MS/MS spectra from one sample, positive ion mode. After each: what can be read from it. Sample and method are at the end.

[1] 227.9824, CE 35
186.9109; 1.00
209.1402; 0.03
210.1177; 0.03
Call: Reads as inorganic or metal-containing ion. A better scan would help confirm this. Eluted at 397 s.

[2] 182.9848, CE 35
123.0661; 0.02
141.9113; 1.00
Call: Reads as inorganic or metal-containing ion. The spectrum may be mixed. Eluted at 398 s.

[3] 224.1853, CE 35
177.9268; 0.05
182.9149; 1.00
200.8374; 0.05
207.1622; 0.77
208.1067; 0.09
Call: Best ion formula, uncertain: C10H26NO4+. This ion alone may not settle the call. Some main peaks are unassigned, so the spectrum may be mixed. The spectrum may be mixed. Eluted at 401 s.

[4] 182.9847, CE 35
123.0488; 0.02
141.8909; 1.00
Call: Reads as inorganic or metal-containing ion. A better scan would help confirm this. Eluted at 401 s.

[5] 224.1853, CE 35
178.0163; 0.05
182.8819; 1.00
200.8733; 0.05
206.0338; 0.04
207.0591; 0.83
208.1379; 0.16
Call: Best ion formula, uncertain: C10H26NO4+. This ion alone may not settle the call. Some main peaks are unassigned, so the spectrum may be mixed. The spectrum may be mixed. Eluted at 404 s.

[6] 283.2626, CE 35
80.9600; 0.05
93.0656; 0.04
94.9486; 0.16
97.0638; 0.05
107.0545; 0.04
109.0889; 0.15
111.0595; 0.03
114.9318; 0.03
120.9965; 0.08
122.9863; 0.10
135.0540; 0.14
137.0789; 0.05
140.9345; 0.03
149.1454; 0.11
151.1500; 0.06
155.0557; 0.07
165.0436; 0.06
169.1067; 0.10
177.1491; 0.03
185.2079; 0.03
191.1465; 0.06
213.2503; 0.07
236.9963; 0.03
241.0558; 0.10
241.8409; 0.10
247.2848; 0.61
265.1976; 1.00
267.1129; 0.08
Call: Ion formula C18H35O2+; adduct and structure open. A better scan would help confirm this. Some main peaks are unassigned, so the spectrum may be mixed. Eluted at 406 s.

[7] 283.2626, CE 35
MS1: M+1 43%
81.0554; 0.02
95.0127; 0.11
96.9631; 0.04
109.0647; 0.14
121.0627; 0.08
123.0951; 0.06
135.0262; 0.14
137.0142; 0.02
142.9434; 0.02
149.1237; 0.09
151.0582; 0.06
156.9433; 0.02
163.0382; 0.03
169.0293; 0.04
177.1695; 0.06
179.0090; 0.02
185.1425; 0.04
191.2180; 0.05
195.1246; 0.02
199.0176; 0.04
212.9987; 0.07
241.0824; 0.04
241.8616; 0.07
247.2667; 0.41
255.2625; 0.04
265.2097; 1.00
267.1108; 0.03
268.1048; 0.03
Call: Ion formula C18H35O2+; adduct and structure open. A better scan would help confirm this. Some main peaks are unassigned, so the spectrum may be mixed. Eluted at 407 s.

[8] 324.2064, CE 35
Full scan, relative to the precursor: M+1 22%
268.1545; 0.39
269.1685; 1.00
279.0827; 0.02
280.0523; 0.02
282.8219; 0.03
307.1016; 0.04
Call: Best ion formula, uncertain: C20H26N3O+. Some main peaks are unassigned, so the spectrum may be mixed. Eluted at 411 s.

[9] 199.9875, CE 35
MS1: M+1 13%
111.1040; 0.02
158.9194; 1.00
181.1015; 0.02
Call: Reads as inorganic or metal-containing ion. A better scan would help confirm this. Eluted at 412 s.

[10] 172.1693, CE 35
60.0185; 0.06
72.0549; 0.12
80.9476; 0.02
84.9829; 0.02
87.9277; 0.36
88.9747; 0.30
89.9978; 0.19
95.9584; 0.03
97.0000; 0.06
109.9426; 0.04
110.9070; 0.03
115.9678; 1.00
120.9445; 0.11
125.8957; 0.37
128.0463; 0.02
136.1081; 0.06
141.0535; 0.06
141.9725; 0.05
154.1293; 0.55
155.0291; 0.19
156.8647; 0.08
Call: Best ion formula, uncertain: C10H22NO+. Some main peaks are unassigned, so the spectrum may be mixed. Eluted at 413 s.

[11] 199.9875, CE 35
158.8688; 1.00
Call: Reads as inorganic or metal-containing ion. Eluted at 415 s.

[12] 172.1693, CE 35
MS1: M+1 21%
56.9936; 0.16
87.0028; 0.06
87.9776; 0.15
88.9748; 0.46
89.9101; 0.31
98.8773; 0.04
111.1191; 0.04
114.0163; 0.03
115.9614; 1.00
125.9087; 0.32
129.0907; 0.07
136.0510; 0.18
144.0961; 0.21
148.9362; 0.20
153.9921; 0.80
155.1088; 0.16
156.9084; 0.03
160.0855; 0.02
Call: Best ion formula, uncertain: C10H22NO+. A better scan would help confirm this. Some main peaks are unassigned, so the spectrum may be mixed. Eluted at 417 s.

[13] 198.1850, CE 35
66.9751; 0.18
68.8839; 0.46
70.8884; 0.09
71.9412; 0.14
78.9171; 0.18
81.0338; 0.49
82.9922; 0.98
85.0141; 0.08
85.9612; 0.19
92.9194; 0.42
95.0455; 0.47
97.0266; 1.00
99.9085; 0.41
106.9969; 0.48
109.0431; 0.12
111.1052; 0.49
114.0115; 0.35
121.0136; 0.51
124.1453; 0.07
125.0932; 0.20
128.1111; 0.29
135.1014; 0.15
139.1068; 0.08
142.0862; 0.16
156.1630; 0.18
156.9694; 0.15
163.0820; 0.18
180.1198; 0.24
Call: Not annotated. Eluted at 419 s.

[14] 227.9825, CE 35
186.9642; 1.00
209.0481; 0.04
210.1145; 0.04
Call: Reads as inorganic or metal-containing ion. A better scan would help confirm this. Eluted at 421 s.

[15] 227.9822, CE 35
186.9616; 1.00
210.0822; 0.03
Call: Reads as inorganic or metal-containing ion. A better scan would help confirm this. Eluted at 423 s.

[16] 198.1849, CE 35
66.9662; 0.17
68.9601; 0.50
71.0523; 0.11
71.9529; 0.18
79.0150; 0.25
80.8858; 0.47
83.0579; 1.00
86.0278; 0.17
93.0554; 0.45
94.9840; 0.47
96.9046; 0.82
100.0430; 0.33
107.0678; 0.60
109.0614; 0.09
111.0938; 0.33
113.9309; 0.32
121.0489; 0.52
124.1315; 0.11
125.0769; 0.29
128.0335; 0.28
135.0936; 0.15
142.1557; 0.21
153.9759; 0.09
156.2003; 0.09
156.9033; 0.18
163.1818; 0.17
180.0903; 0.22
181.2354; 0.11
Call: Best ion formula, uncertain: C12H24NO+. Some main peaks are unassigned, so the spectrum may be mixed. Eluted at 423 s.

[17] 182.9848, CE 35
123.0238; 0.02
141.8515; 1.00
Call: Reads as inorganic or metal-containing ion. Eluted at 425 s.

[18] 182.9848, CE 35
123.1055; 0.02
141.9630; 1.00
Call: Reads as inorganic or metal-containing ion. Eluted at 428 s.

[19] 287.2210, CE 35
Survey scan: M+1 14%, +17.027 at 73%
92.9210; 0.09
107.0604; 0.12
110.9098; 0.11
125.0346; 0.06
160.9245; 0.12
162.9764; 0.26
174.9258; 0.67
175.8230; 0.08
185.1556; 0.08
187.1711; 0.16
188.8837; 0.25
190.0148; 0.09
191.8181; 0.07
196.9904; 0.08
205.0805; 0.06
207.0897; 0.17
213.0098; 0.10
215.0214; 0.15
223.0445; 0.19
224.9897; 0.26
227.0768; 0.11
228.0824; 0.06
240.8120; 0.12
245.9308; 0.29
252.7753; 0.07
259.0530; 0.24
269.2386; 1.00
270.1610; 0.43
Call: Not annotated. Eluted at 439 s.

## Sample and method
Instrument: LTQ-FT (Thermo Fisher Scientific)
Sample: blank or medium control
Study: LC-MS analysis of parsley
